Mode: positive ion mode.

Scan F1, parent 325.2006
81.071 3
93.070 3
95.086 4 C7H11+
105.070 3
107.086 4
109.101 3
111.044 4 C6H7O2+
121.101 3
145.102 3
153.055 9 C8H9O3+
181.050 6 C9H9O4+
181.122 4
191.106 5 C12H15O2+
209.117 100 C12H17O3+
237.112 88 C13H17O4+ loss of C5H12O
269.138 18
293.175 7 C17H25O4+ loss of CH4O
Assignment: C18H29O5+; most likely C18H28O5 as [M+H]+. No structure assigned. Confidence 0.82. Observed at 605 s.

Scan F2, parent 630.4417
89.060 13 C4H9O2+ from *CCOCCO
133.086 7
135.081 12
136.084 4
184.073 4
199.169 100 C12H23O2+ from *CCOC(=O)CCCCCCCCC
234.112 5 C13H16NO3+
Assignment: Likely CCCCCCCCCC(=O)OCCOCCOCCOCCOCCOCCOCCOCCOCCOCCO (C30H60O12, [M+NH4]+). Class: Fatty Acyls. Confidence 0.72. Observed at 604 s.
Structure candidates for C30H60O12 [M+NH4]+, most likely first: CCCCCCCCCC(=O)OCCOCCOCCOCCOCCOCCOCCOCCOCCOCCO, p=0.72; none of these, p=0.28

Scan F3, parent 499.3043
81.071 5 C6H9+
89.060 8
95.086 5 C7H11+
107.086 4 C8H11+
109.101 4
119.086 3
121.101 3
133.086 4
133.101 4
135.080 3
159.117 3
173.132 3
199.169 100 C12H23O2+
200.173 99
481.296 7 C30H41O5+ loss of H2O
499.302 22 precursor
Assignment: C30H43O6+; most likely C30H42O6 as [M+H]+. No structure assigned. Confidence 0.74. Observed at 604 s.

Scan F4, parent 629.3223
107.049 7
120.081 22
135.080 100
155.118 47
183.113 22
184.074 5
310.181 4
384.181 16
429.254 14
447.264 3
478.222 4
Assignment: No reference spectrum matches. Formula candidates: C37H45N2O7+ (score 0.09, explains 94%). Low-mass fragments fit 120.081 C8H10N+, 107.049 C7H7O+. Observed at 591 s.

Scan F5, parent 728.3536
100.039 3
107.049 9 C7H7O+
133.065 4
135.081 100
147.080 4
161.096 6 C11H13O+
173.096 22 C12H13O+
184.074 3
234.112 72 C13H16NO3+
250.109 6 C13H16NO4+
290.138 9
384.180 12 C22H26NO5+
483.213 16 C26H31N2O7+
577.254 16 C32H37N2O8+
617.285 9
711.326 3
Assignment: C41H50N3O9+; most likely C41H46N2O9 as [M+NH4]+. No structure assigned. Class: Benzene and substituted derivatives. Confidence 0.90. Observed at 585 s.

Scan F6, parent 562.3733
86.097 4 C5H12N+
104.107 100 C5H14NO+
132.102 23 C6H14NO2+
178.107 4 C7H16NO4+
562.374 58 precursor
Assignment: [M+H]+ of C32H51NO7; a weak lead is LDGCC 22:6, CCC=CCC=CCC=CCC=CCC=CCC=CCCC(=O)OCC(O)COC(OCC[N+](C)(C)C)C(=O)[O-] or something close to it. Class: Glycerolipids. Confidence 0.67. Observed at 602 s.
Structure candidates for C32H51NO7 [M+H]+, most likely first: LDGCC 22:6, CCC=CCC=CCC=CCC=CCC=CCC=CCCC(=O)OCC(O)COC(OCC[N+](C)(C)C)C(=O)[O-], p=0.67; CCC=CCC=CCC=CCC=CCC=CCC=CCCC(=O)OC(CO)COC(OCC[N+](C)(C)C)C(=O)[O-] (in silico), p=0.03; none of these, p=0.30

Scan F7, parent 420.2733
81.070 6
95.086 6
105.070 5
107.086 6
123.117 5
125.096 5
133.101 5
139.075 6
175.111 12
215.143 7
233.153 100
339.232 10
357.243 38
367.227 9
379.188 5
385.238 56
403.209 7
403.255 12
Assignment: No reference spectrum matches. Formula candidates: C24H38NO5+ (score 0.74, explains 82%). Under C24H38NO5+: peaks explained: 385.238 C24H33O4+, 367.227 C24H31O3+, 357.243 C23H33O3+, 339.232 C23H31O2+, 233.153 C15H21O2+, 215.143 C15H19O+, 175.111 C12H15O+, 139.075 C8H11O2+, 125.096 C8H13O+, 123.117 C9H15+, 107.086 C8H11+, 105.070 C8H9+, 95.086 C7H11+, 81.070 C6H9+. Neutral losses: H2O + NH3 to 385.238. Observed at 574 s.

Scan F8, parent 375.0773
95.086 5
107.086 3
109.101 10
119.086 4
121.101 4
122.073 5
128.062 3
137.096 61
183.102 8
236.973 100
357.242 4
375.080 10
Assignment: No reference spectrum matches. Formula candidates: C18H17Cl2N4O+ (score 0.12, explains 90%). Low-mass fragments fit 137.096 C9H13O+, 109.101 C8H13+, 95.086 C7H11+. Observed at 603 s.

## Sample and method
Source given for the study: environmental samples
MS platform: Q Exactive
Preparation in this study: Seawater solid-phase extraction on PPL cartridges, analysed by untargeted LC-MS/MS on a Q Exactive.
Material: coastal sea water DOM
Extract: PPL solid-phase extraction
Dataset: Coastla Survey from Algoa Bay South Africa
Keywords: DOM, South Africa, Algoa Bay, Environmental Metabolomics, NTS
